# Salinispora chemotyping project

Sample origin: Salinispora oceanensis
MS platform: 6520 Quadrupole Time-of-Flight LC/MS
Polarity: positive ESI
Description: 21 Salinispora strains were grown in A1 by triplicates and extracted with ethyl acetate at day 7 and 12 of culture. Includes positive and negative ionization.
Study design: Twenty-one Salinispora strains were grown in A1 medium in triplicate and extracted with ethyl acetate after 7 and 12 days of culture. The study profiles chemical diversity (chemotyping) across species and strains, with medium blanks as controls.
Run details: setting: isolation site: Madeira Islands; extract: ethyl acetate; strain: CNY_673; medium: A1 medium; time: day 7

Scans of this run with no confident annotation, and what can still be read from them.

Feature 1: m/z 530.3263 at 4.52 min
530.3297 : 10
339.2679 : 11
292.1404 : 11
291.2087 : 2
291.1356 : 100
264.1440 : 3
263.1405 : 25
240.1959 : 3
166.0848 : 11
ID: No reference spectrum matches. Tentative formulas, best first: C27H49NO7P+ (94% of fragment height).

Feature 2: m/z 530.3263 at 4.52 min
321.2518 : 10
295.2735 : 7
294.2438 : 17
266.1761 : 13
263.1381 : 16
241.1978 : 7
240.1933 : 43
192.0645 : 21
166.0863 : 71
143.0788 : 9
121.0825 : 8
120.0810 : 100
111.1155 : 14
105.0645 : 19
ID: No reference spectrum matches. Formula: undetermined. By mass alone: 120.0810 C8H10N+, 111.1155 C8H15+, 105.0645 C3H9N2O2+.

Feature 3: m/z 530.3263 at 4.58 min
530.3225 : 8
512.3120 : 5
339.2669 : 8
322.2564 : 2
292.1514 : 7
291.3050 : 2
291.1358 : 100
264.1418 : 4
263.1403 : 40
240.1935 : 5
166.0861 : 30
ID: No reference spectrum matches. Tentative formulas, best first: C27H49NO7P+ (85% of fragment height). Top candidate: [M+H]+ of C27H48NO7P. If C27H49NO7P+: main product ions: 512.3120 C27H47NO6P+, 263.1403 C12H24O4P+, 240.1935 C14H26NO2+, 166.0861 C9H12NO2+.

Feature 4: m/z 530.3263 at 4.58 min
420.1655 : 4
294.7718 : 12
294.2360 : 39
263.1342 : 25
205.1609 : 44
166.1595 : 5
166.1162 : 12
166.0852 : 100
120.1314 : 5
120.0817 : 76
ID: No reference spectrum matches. Formula: undetermined. By mass alone: 166.1595 C11H20N+, 120.0817 C8H10N+.

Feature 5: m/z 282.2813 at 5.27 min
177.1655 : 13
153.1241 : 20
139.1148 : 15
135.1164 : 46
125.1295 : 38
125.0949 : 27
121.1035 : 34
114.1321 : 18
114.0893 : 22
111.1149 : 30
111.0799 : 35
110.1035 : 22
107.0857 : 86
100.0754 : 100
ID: Tentative composition C18H36NO+. Confidence 0.60.
Peaks:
100.0754: C5H10NO+
107.0857: C8H11+
111.0799: C7H11O+
125.0949: C8H13O+
135.1164: C10H15+

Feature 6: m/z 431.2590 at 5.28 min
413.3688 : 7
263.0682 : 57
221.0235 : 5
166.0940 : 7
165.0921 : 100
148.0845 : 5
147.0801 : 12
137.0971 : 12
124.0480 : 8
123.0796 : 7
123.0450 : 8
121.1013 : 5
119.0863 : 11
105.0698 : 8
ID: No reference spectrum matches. Formula: undetermined. By mass alone: 123.0450 C7H7O2+, 121.1013 C9H13+, 119.0863 C9H11+, 105.0698 C8H9+.

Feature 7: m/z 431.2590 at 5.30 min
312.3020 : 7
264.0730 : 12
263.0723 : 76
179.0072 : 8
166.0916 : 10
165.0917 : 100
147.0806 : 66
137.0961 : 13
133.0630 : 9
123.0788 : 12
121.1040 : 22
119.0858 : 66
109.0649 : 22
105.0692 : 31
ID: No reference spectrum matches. Formula: undetermined. By mass alone: 119.0858 C9H11+, 105.0692 C8H9+.

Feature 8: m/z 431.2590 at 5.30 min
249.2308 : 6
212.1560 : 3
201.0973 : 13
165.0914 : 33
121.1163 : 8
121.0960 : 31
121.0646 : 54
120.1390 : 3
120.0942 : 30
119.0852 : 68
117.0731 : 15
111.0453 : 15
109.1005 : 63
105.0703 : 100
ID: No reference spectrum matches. Tentative formulas, best first: C21H39N2O5S+ (75% of fragment height). By mass alone: 121.0960 C4H13N2O2+, 119.0852 C9H11+, 109.1005 C8H13+, 105.0703 C8H9+.

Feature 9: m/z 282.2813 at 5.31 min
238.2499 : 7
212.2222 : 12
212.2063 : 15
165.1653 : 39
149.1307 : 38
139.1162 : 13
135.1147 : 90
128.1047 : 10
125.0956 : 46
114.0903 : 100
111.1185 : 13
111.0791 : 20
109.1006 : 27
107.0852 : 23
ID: C18H36NO+; most likely C18H35NO as [M+H]+. No structure assigned.

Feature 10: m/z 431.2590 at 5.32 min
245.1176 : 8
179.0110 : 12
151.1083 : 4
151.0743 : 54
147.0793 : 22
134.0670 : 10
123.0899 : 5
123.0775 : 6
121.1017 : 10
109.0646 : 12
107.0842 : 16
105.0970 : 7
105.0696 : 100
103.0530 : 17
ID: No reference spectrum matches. Formula: undetermined. By mass alone: 121.1017 C9H13+, 105.0696 C8H9+.

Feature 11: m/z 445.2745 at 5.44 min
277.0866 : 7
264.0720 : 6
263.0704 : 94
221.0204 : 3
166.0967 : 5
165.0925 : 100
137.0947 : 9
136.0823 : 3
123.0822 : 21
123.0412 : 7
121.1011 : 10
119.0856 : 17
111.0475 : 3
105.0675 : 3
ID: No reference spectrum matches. Formula: undetermined. By mass alone: 121.1011 C9H13+, 119.0856 C9H11+.

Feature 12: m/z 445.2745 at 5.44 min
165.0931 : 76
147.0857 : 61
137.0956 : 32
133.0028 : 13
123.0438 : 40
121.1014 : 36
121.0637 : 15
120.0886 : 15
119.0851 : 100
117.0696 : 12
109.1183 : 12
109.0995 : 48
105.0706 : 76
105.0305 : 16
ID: C23H42O6P+; most likely C23H41O6P as [M+H]+. No structure assigned. Likely class: Lactones. This scan alone may not settle the call. Confidence 0.78.
Peaks:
105.0706: C8H9+
117.0696: C9H9+
119.0851: C9H11+
121.0637: C8H9O+
121.1014: C9H13+
123.0438: C7H7O2+
137.0956: C9H13O+
Structure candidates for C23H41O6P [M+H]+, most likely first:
Salinipostin C, CCCCCCCCCCCCCOP1(=O)OCC2COC(=O)C2=C(CCCC)O1: 0.18
Salinipostin E, CCCCCCCCCCCCCOP1(=O)OCC2COC(=O)C2=C(CC(C)C)O1: 0.15
not listed: 0.67

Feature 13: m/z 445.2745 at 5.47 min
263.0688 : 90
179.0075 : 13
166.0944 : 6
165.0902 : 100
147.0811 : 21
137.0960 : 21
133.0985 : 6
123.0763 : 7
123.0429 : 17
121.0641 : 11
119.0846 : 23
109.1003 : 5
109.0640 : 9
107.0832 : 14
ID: C23H42O6P+; most likely C23H41O6P as [M+H]+. No structure assigned. Likely class: Lactones. Confidence 0.81.
Peaks:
109.0640: C7H9O+
109.1003: C8H13+
119.0846: C9H11+
121.0641: C8H9O+
123.0429: C7H7O2+
137.0960: C9H13O+
147.0811: C10H11O+
165.0902: C10H13O2+
263.0688: C10H16O6P+
Structure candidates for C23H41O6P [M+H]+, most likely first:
Salinipostin C, CCCCCCCCCCCCCOP1(=O)OCC2COC(=O)C2=C(CCCC)O1: 0.25
Salinipostin E, CCCCCCCCCCCCCOP1(=O)OCC2COC(=O)C2=C(CC(C)C)O1: 0.20
not listed: 0.55

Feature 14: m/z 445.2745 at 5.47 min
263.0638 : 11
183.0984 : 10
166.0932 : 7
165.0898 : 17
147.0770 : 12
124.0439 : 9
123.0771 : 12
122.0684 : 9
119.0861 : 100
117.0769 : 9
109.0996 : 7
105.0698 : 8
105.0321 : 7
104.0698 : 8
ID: C23H42O6P+; most likely C23H41O6P as [M+H]+. No structure assigned. This scan alone may not settle the call. Confidence 0.78.
Peaks:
105.0321: C7H5O+
105.0698: C8H9+
119.0861: C9H11+
165.0898: C10H13O2+
Structure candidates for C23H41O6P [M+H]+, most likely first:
Salinipostin C, CCCCCCCCCCCCCOP1(=O)OCC2COC(=O)C2=C(CCCC)O1: 0.18
Salinipostin E, CCCCCCCCCCCCCOP1(=O)OCC2COC(=O)C2=C(CC(C)C)O1: 0.15
not listed: 0.67

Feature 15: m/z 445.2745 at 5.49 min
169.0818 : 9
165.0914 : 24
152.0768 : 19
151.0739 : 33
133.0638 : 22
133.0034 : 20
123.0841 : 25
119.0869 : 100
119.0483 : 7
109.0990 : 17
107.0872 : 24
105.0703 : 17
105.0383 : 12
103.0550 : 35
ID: Tentative composition C23H42O6P+. This scan alone may not settle the call.

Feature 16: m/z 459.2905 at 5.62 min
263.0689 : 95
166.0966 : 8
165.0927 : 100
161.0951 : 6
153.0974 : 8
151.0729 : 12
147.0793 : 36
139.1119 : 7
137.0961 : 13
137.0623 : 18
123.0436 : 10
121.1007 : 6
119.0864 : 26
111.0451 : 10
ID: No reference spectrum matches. Formula: undetermined. By mass alone: 121.1007 C9H13+, 119.0864 C9H11+, 111.0451 C6H7O2+.

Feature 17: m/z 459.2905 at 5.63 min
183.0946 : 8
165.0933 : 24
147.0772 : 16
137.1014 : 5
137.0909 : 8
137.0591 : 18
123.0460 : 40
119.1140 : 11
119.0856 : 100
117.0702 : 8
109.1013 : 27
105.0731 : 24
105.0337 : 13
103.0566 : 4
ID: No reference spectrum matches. Tentative formulas, best first: C23H43N2O5S+ (82% of fragment height). By mass alone: 119.0856 C9H11+, 117.0702 C9H9+, 109.1013 C8H13+.

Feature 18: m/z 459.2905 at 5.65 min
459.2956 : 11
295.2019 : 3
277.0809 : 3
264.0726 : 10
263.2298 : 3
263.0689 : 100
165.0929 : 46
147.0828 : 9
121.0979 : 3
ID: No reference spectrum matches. Tentative formulas, best first: C23H43N2O5S+ (67% of fragment height).

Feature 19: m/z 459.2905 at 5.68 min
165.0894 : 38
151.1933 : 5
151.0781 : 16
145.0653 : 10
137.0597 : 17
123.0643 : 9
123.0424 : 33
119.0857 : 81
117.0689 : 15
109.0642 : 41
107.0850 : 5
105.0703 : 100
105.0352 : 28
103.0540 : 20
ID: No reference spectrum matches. Formula: undetermined. By mass alone: 119.0857 C9H11+, 107.0850 C8H11+, 105.0703 C8H9+, 103.0540 C8H7+.

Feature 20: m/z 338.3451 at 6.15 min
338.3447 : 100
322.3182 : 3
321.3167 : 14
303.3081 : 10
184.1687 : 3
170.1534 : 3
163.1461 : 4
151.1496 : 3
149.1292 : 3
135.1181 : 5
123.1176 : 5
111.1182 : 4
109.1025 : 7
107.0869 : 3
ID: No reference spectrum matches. Formula: undetermined. Losses from the precursor: NH3 to 321.3167, H2O + NH3 to 303.3081. By mass alone: 123.1176 C9H15+.

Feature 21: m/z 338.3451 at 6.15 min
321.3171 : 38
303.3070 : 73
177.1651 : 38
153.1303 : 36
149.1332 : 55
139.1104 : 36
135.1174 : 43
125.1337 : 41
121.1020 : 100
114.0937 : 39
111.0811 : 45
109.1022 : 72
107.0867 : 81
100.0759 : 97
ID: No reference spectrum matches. Formula: undetermined. Losses from the precursor: NH3 to 321.3171, H2O + NH3 to 303.3070. By mass alone: 135.1174 C10H15+, 121.1020 C9H13+, 111.0811 C7H11O+.

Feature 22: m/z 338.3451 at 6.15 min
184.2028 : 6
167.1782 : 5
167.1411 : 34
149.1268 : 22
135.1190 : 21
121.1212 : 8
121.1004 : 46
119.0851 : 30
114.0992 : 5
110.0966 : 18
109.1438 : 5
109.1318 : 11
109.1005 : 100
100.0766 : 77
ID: C22H44NO+; most likely C22H43NO as [M+H]+. No structure assigned. Likely class: Fatty Acyls. This scan alone may not settle the call. Confidence 0.90.
Peaks:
100.0766: C5H10NO+
109.1005: C8H13+
110.0966: C7H12N+
119.0851: C9H11+
121.1004: C9H13+
167.1782: C12H23+

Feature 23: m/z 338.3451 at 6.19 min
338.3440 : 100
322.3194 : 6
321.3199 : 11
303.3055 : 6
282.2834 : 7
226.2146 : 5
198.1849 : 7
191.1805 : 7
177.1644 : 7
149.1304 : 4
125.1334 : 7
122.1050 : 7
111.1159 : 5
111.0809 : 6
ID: Tentative composition C22H44NO+. Confidence 0.66.
Peaks:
111.0809: C7H11O+
111.1159: C8H15+
125.1334: C9H17+
177.1644: C13H21+
198.1849: C12H24NO+
226.2146: C14H28NO+
303.3055: C22H39+ (H2O + NH3 lost)
338.3440: C22H44NO+ precursor

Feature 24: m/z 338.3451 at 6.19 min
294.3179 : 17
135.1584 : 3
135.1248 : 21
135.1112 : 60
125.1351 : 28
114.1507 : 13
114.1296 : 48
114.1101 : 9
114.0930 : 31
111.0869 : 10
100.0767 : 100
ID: The ion is C22H44NO+. This scan alone may not settle the call. Much of the strong signal is not assigned to this ion.
